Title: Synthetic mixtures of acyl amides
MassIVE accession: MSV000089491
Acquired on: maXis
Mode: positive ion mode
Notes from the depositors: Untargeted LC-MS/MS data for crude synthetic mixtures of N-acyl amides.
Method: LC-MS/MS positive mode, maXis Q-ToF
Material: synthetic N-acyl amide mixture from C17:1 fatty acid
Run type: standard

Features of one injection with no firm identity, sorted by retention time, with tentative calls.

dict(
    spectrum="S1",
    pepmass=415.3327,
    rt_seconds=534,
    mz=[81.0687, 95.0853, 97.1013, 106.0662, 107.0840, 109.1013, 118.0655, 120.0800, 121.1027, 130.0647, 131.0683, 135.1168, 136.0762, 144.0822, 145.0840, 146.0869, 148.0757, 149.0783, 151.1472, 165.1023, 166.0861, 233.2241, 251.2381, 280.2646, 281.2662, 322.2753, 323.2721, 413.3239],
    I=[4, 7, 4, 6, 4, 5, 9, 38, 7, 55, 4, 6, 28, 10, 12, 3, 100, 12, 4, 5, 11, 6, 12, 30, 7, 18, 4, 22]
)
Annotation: [M+H]+ of C26H42N2O2; probably C16 0 N-Acyl Serotonin, CCCCCCCCCCCCCCCC(=O)NCCc1c[nH]c2ccc(O)cc12 or a near isomer. Likely class: Indoles and derivatives. A better scan would help confirm this. Confidence 0.76.
Annotated peaks: 95.0853: C7H11+; 97.1013: C7H13+; 109.1013: C8H13+; 118.0655: C8H8N+; 120.0800: C8H10N+; 130.0647: C9H8N+; 135.1168: C10H15+; 136.0762: C8H10NO+; 148.0757: C9H10NO+; 151.1472: C11H19+; 165.1023: C9H13N2O+; 166.0861: C9H12NO2+; 280.2646: C18H34NO+; 322.2753: C20H36NO2+ (C6H7N lost)
Chance of each structure for C26H42N2O2 [M+H]+: C16 0 N-Acyl Serotonin, CCCCCCCCCCCCCCCC(=O)NCCc1c[nH]c2ccc(O)cc12 (0.44); N-[2-(1-hydroxyindol-3-yl)ethyl]hexadecanamide, CCCCCCCCCCCCCCCC(=O)NCCc1cn(O)c2ccccc12 (0.05); something else (0.51)

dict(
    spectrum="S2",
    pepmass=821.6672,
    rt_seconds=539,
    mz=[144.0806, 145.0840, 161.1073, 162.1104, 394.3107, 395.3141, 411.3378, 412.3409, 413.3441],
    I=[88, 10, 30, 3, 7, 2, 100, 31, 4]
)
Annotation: Best ion formula, uncertain: C54H85N4O2+. This ion alone may not settle the call. Confidence 0.54.
Annotated peaks: 144.0806: C10H10N+; 161.1073: C10H13N2+; 394.3107: C27H40NO+; 411.3378: C27H43N2O+

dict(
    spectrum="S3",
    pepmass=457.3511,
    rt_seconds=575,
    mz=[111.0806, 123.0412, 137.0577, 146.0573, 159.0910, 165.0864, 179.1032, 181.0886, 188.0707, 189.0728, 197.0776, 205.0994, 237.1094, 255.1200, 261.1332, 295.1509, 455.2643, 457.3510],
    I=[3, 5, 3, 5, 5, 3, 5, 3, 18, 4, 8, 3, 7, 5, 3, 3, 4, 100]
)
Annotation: Fragments with one fitting formula: 159.0910 C10H11N2+, 111.0806 C7H11O+.

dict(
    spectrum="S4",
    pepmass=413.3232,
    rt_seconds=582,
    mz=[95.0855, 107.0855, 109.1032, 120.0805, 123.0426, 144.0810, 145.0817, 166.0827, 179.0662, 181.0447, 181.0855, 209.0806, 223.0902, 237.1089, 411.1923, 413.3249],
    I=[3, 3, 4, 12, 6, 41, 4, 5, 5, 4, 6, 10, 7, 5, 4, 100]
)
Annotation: Fragments with one fitting formula: 144.0810 C10H10N+, 120.0805 C8H10N+, 107.0855 C8H11+, 95.0855 C7H11+.

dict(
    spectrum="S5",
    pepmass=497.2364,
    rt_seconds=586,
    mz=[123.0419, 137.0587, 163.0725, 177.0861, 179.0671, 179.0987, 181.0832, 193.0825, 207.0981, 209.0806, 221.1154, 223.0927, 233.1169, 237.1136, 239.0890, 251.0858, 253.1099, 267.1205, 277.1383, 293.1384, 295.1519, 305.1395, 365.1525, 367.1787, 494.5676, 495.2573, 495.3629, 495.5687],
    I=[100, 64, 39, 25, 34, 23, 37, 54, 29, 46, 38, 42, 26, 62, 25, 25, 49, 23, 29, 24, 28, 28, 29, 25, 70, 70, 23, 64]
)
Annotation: No confident match or formula.

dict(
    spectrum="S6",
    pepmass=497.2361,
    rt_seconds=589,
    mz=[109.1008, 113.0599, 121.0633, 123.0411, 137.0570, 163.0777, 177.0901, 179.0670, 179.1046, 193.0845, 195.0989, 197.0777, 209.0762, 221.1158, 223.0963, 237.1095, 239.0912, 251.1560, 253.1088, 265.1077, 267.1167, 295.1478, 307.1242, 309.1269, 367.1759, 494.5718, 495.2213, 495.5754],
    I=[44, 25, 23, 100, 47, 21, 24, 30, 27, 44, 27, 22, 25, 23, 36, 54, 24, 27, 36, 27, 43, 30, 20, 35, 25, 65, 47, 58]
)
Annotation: Fragments with one fitting formula: 113.0599 C6H9O2+, 109.1008 C8H13+.

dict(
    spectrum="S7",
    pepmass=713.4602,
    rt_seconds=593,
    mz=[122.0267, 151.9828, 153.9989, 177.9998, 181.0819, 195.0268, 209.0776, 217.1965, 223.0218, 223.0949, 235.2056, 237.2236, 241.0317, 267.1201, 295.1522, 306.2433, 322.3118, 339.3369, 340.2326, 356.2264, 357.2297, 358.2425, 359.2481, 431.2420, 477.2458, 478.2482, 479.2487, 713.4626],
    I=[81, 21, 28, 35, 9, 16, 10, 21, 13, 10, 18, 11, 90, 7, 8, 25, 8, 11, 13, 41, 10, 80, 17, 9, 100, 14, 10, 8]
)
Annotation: No annotation.

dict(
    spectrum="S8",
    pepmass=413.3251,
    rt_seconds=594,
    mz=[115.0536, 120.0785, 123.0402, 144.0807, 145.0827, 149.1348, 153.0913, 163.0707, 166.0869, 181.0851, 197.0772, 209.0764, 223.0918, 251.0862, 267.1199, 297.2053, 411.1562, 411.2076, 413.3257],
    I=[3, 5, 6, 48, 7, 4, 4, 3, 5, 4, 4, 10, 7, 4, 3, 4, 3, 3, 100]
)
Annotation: Fragments with one fitting formula: 166.0869 C9H12NO2+, 153.0913 C9H13O2+, 144.0807 C10H10N+, 115.0536 C9H7+.

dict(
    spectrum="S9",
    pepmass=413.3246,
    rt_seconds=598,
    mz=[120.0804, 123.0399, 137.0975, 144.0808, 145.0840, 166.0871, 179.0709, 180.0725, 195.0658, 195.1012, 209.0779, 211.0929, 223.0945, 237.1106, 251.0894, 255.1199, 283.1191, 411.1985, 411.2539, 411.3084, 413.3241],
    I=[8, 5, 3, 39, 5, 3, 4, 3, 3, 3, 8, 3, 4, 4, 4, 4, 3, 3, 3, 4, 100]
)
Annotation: Fragments with one fitting formula: 144.0808 C10H10N+, 120.0804 C8H10N+.

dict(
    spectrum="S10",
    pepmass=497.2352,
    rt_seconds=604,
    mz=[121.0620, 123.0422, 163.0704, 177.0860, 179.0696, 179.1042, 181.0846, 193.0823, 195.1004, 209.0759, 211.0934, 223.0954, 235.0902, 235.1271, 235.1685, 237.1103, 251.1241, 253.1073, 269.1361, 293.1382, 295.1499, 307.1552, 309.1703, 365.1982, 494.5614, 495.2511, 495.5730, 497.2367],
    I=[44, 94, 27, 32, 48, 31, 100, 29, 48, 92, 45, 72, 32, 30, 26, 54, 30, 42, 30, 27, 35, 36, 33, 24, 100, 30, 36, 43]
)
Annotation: Best ion formula, uncertain: C23H38NaO10+. Confidence 0.67.
Annotated peaks: 121.0620: C6H10NaO+; 123.0422: C5H8NaO2+; 179.0696: C10H11O3+; 179.1042: C9H16NaO2+; 181.0846: C10H13O3+; 193.0823: C9H14NaO3+; 195.1004: C11H15O3+; 211.0934: C9H16NaO4+; 223.0954: C12H15O4+; 235.1685: C15H23O2+; 237.1103: C11H18NaO4+; 251.1241: C12H20NaO4+; 253.1073: C13H17O5+; 269.1361: C12H22NaO5+; 293.1382: C16H21O5+; 295.1499: C14H24NaO5+; 307.1552: C17H23O5+; 309.1703: C17H25O5+; 497.2367: C23H38NaO10+ precursor

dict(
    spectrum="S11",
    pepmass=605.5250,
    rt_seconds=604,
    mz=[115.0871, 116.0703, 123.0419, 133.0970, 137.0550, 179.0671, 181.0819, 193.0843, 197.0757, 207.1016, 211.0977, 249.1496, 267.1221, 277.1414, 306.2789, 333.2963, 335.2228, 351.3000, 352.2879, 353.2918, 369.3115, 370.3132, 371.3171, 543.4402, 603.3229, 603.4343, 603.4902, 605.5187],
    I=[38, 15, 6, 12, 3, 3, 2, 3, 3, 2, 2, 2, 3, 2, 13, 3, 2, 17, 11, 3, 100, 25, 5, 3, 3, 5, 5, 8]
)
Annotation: Ranked ion formulas (unconfirmed): C37H69N2O4+ 0.32. Fragments with one fitting formula: 133.0970 C5H13N2O2+, 116.0703 C5H10NO2+, 115.0871 C5H11N2O+.

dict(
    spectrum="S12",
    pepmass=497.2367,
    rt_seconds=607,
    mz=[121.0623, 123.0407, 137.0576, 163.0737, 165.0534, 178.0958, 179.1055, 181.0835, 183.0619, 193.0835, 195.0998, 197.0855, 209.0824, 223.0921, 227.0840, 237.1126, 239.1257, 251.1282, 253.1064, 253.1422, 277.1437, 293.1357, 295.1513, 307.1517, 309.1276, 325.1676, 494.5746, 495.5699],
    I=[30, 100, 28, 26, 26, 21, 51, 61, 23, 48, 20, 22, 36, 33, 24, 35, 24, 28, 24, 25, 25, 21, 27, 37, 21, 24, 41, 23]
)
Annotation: Best ion formula, uncertain: C23H38NaO10+. A better scan would help confirm this. Confidence 0.63.
Annotated peaks: 121.0623: C6H10NaO+; 123.0407: C5H8NaO2+; 137.0576: C6H10NaO2+; 165.0534: C9H9O3+; 179.1055: C11H15O2+; 181.0835: C8H14NaO3+; 183.0619: C7H12NaO4+; 193.0835: C9H14NaO3+; 195.0998: C9H16NaO3+; 237.1126: C13H17O4+; 239.1257: C11H20NaO4+; 251.1282: C14H19O4+; 253.1064: C13H17O5+; 253.1422: C14H21O4+; 277.1437: C16H21O4+; 293.1357: C14H22NaO5+; 295.1513: C14H24NaO5+; 307.1517: C15H24NaO5+

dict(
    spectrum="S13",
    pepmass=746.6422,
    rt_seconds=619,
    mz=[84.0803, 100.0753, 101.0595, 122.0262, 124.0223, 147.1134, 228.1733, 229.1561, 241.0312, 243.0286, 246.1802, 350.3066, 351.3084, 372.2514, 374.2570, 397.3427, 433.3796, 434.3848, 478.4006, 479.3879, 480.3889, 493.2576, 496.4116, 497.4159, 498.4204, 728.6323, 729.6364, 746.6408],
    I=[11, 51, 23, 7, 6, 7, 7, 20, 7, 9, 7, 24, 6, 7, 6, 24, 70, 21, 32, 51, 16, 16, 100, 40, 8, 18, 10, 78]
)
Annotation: Neutral losses: H2O to 728.6323. Fragments with one fitting formula: 84.0803 C5H10N+.

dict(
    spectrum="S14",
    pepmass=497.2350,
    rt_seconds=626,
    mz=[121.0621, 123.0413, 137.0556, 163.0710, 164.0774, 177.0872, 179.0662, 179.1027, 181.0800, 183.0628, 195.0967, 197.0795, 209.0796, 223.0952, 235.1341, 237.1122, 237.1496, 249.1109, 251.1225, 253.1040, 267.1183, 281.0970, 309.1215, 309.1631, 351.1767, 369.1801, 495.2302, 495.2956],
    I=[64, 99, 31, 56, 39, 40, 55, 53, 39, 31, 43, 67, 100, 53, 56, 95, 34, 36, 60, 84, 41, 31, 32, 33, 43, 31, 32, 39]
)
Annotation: Best ion formula, uncertain: C23H38NaO10+. A better scan would help confirm this.

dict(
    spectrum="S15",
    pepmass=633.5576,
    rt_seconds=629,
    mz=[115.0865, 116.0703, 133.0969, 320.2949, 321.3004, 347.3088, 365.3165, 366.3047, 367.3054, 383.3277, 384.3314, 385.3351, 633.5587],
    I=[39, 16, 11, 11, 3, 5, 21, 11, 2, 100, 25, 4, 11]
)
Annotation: Ranked ion formulas (unconfirmed): C39H73N2O4+ 0.73. If C39H73N2O4+: main product ions: 383.3277 C22H43N2O3+, 365.3165 C22H41N2O2+, 320.2949 C21H38NO+, 133.0969 C5H13N2O2+, 116.0703 C5H10NO2+, 115.0865 C5H11N2O+.

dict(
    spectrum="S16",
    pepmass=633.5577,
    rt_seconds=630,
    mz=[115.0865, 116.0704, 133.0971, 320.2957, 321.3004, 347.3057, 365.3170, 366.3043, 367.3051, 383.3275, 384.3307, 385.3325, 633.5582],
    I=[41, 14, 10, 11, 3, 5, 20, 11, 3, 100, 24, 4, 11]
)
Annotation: Ranked ion formulas (unconfirmed): C39H73N2O4+ 0.88. If right, neutral C39H72N2O4, [M+H]+. If C39H73N2O4+: fragments: 383.3275 C22H43N2O3+, 365.3170 C22H41N2O2+, 347.3057 C22H39N2O+, 320.2957 C21H38NO+, 133.0971 C5H13N2O2+, 116.0704 C5H10NO2+, 115.0865 C5H11N2O+.

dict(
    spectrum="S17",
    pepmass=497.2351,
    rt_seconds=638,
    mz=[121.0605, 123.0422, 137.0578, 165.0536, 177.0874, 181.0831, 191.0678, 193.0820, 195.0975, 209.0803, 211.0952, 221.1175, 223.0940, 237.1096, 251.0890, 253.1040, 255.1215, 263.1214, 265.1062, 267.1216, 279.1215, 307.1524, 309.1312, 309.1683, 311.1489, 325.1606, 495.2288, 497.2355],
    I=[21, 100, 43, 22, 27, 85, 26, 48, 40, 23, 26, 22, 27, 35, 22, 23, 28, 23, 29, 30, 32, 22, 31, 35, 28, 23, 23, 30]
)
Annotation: Likely formula C23H38O10 ([M+Na]+, ion C23H38NaO10+). A better scan would help confirm this. Confidence 0.76.
Annotated peaks: 123.0422: C5H8NaO2+; 137.0578: C6H10NaO2+; 165.0536: C9H9O3+; 177.0874: C9H14NaO2+; 181.0831: C8H14NaO3+; 191.0678: C9H12NaO3+; 209.0803: C11H13O4+; 211.0952: C11H15O4+; 221.1175: C13H17O3+; 223.0940: C10H16NaO4+; 237.1096: C11H18NaO4+; 251.0890: C11H16NaO5+; 253.1040: C11H18NaO5+; 255.1215: C13H19O5+; 265.1062: C14H17O5+; 267.1216: C14H19O5+; 279.1215: C15H19O5+; 311.1489: C16H23O6+; 325.1606: C15H26NaO6+

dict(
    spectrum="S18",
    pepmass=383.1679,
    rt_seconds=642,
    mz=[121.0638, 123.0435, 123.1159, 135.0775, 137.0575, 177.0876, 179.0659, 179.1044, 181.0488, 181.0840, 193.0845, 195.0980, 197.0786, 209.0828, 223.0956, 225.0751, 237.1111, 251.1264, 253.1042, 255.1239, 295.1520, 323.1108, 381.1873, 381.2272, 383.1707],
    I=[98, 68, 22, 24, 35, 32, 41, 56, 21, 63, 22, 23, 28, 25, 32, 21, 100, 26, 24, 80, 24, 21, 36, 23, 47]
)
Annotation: Likely formula C17H28O8 ([M+Na]+, ion C17H28NaO8+). Confidence 0.85.
Annotated peaks: 121.0638: C8H9O+; 123.0435: C7H7O2+; 123.1159: C9H15+; 135.0775: C7H12NaO+; 137.0575: C6H10NaO2+; 177.0876: C9H14NaO2+; 179.1044: C9H16NaO2+; 181.0488: C9H9O4+; 181.0840: C8H14NaO3+; 193.0845: C11H13O3+; 195.0980: C9H16NaO3+; 197.0786: C8H14NaO4+; 223.0956: C12H15O4+; 225.0751: C11H13O5+; 237.1111: C13H17O4+; 253.1042: C11H18NaO5+; 323.1108: C14H20NaO7+ (C3H8O lost); 383.1707: C17H28NaO8+ precursor

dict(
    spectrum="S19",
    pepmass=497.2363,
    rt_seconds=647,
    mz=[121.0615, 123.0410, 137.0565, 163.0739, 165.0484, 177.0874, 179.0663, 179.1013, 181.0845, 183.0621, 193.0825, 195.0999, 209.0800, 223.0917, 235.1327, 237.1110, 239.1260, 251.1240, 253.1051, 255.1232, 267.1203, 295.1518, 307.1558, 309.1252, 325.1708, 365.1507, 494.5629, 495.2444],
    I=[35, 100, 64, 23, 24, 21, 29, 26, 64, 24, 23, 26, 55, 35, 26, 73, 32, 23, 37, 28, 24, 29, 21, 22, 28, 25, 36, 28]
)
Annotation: Best ion formula, uncertain: C23H38NaO10+. Confidence 0.67.
Annotated peaks: 121.0615: C6H10NaO+; 123.0410: C5H8NaO2+; 137.0565: C6H10NaO2+; 177.0874: C9H14NaO2+; 183.0621: C7H12NaO4+; 193.0825: C9H14NaO3+; 195.0999: C9H16NaO3+; 209.0800: C11H13O4+; 235.1327: C14H19O3+; 237.1110: C13H17O4+; 239.1260: C11H20NaO4+; 251.1240: C12H20NaO4+; 253.1051: C11H18NaO5+; 255.1232: C13H19O5+; 267.1203: C12H20NaO5+
